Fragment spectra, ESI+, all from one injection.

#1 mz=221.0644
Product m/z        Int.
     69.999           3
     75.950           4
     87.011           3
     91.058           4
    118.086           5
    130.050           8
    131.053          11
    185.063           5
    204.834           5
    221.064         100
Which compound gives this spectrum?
Composition C7H10N4NaO3+; not identified further. Another ion of the same compound would help confirm this. Eluted at 346 s.

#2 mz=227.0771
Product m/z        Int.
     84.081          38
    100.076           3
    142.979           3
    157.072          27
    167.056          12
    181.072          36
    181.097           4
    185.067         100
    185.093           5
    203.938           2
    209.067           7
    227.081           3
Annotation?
[M+H]+ of C8H10N4O4, probably 5-Acetylamino-6-formylamino-3-methyluracil, CC(=O)Nc1c(NC=O)[nH]c(=O)n(C)c1=O. Likely class: Organonitrogen compounds. Estimated probability 0.78. Eluted at 347 s.
Possible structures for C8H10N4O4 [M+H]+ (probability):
5-Acetylamino-6-formylamino-3-methyluracil, CC(=O)Nc1c(NC=O)[nH]c(=O)n(C)c1=O, p=78%
not listed, p=22%

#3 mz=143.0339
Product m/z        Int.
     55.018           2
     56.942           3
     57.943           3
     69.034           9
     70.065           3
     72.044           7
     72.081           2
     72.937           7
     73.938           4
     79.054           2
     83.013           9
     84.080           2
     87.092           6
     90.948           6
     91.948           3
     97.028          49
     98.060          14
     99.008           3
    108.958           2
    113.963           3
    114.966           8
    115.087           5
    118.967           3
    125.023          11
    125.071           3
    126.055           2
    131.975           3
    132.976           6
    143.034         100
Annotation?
Ion C6H7O4+, likely [M+H]+ of C6H6O4; structure open. Estimated probability 0.81. Eluted at 348 s.
Possible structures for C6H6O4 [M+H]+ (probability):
2-Hydroxymuconate semialdehyde, O=C(O)C(=O)C=CC=CO, p=11%
5-Hydroxymaltol, Cc1occ(O)c(=O)c1O, p=6%
1,2,3,5-Tetrahydroxybenzene, Oc1cc(O)c(O)c(O)c1, p=5%
not listed, p=78%

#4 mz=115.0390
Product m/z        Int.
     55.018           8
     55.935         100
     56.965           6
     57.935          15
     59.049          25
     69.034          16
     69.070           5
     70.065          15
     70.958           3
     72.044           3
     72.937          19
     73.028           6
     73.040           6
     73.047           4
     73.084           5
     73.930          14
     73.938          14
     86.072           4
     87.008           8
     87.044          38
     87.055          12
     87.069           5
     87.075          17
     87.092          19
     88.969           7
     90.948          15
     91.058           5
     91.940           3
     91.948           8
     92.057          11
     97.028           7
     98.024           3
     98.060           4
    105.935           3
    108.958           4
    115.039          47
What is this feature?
Mass differences fit CO to 87.044, CH2O2 to 69.034. Small ions: 87.044 C4H7O2+, 69.034 C4H5O+, 59.049 C3H7O+. Eluted at 349 s.

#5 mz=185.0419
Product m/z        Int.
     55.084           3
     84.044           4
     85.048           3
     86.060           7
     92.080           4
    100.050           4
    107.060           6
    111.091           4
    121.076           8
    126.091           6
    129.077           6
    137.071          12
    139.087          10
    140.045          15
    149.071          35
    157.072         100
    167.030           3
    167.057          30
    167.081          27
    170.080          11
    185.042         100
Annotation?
Ion formula probably C6H10NaO5+. Another ion of the same compound would help confirm this. Eluted at 349 s.

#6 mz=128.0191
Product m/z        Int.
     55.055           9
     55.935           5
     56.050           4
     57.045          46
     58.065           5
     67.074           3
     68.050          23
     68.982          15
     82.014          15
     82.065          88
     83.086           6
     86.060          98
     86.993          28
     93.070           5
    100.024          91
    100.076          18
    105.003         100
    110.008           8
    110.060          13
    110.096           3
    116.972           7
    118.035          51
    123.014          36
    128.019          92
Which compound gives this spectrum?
Reads as magnesium adduct ion (MgC3H6NO3+). Estimated probability 0.87. Eluted at 350 s.

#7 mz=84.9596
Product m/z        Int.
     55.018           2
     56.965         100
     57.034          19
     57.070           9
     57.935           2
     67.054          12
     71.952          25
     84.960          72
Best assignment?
Mass differences fit CO to 56.965. Eluted at 350 s.

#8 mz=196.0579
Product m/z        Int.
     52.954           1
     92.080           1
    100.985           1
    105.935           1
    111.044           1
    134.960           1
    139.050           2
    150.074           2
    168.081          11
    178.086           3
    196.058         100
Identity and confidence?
Composition C7H11NNaO4+; not identified further. Another ion of the same compound would help confirm this. Eluted at 350 s.

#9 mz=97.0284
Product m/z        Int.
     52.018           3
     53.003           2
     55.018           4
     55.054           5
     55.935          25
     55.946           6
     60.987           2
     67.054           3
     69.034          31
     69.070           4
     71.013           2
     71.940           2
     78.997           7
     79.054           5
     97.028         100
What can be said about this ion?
Ion formula probably C5H5O2+. Possibly formed in the source. Eluted at 351 s.

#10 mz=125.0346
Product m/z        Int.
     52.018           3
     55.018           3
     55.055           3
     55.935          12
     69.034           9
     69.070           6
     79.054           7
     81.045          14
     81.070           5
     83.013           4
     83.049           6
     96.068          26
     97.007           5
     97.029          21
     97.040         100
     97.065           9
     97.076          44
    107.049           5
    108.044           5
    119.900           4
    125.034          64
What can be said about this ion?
[M+H]+ of C5H4N2O2; best candidate, uncertain: Pyrazinoic acid, O=C(O)c1cnccn1. Likely class: Diazines. Estimated probability 0.69. Eluted at 352 s.
Possible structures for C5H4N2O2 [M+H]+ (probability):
Pyrazinoic acid, O=C(O)c1cnccn1, p=69%
7-hydroxy-1,4-diazepin-5-one, O=c1cc(O)nccn1, p=7%
1,6-dihydrofuro[3,4-d]imidazol-4-one, O=C1OCc2[nH]cnc21, p=4%
not listed, p=20%

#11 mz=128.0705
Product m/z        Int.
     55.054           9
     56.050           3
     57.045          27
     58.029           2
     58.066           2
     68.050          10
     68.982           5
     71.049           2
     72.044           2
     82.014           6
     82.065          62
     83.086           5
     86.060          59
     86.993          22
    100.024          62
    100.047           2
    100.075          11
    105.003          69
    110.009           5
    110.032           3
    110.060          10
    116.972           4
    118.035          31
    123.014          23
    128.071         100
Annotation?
Composition C6H10NO2+; not identified further. Eluted at 352 s.

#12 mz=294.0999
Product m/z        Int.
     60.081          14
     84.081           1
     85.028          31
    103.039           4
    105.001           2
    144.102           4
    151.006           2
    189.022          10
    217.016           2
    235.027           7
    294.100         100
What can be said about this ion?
Ion C11H20NO6S+, likely [M+H]+ of C11H19NO6S; structure open. Likely class: Fatty Acyls. Estimated probability 0.88. Eluted at 353 s.
Possible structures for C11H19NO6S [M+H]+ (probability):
C[N+](C)(C)CC(CC(=O)[O-])OC(=O)CSCC(=O)O (in silico), p=20%
not listed, p=80%

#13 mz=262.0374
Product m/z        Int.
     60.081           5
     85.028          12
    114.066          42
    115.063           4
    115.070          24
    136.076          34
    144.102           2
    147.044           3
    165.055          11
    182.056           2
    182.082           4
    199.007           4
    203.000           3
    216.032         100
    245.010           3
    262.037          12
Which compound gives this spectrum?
[M+H]+ of C9H11NO6S, probably tyrosine O-sulfate, NC(Cc1ccc(OS(=O)(=O)O)cc1)C(=O)O. Likely class: Carboxylic acids and derivatives. Estimated probability 0.73. Eluted at 353 s.
Possible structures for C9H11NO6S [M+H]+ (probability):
tyrosine O-sulfate, NC(Cc1ccc(OS(=O)(=O)O)cc1)C(=O)O, p=73%
N-sulfotyrosine, O=C(O)C(Cc1ccc(O)cc1)NS(=O)(=O)O, p=4%
not listed, p=23%

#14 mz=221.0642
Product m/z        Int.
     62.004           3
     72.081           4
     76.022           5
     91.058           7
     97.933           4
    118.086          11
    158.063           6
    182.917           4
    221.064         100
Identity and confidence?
Composition C7H10N4NaO3+; not identified further. Another ion of the same compound would help confirm this. Eluted at 354 s.

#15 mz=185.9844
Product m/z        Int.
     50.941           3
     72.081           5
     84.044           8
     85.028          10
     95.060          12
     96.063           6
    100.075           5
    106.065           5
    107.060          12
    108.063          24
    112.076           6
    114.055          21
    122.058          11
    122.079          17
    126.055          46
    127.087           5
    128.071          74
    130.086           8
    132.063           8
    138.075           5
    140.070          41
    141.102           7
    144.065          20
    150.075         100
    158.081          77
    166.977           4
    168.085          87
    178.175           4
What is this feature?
Reads as iron adduct ion (FeC5H8NO3+). This scan alone may not settle the call. Estimated probability 0.89. Eluted at 355 s.

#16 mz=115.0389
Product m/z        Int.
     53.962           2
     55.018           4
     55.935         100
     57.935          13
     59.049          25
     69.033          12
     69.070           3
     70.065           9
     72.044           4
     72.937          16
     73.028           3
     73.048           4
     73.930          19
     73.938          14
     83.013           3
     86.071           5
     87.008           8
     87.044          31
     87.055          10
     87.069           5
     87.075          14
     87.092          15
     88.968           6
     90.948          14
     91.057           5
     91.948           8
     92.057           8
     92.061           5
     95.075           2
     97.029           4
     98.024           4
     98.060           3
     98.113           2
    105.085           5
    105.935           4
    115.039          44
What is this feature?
Ion C5H7O3+, likely [M+H]+ of C5H6O3; structure open. Eluted at 355 s.

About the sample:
Organism or sample type: Homo sapiens
Preparation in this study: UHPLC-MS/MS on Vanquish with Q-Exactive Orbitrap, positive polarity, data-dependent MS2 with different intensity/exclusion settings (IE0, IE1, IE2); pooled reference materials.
Sample metadata: material: urine; method: LC-MS/MS positive, data-dependent MS2 setting IE1; treatment: smokers
Dataset: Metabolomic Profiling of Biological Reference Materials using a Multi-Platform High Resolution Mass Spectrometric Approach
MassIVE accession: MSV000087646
